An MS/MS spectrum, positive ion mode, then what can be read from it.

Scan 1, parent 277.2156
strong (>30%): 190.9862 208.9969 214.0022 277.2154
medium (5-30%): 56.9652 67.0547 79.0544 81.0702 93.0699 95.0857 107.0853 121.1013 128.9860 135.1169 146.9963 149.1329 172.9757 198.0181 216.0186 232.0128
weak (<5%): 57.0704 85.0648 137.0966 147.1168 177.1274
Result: Ion formula C18H29O2+; adduct and structure open. Possibly formed in the source. Much of the strong signal is not assigned to this ion. tR 3.4 min.

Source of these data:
Source given for the study: environmental samples
Mass spectrometer: Q Exactive
Preparation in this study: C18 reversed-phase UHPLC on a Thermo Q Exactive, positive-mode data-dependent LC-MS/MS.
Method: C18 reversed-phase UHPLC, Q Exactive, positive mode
Data set: EMP 500 Metabolomics
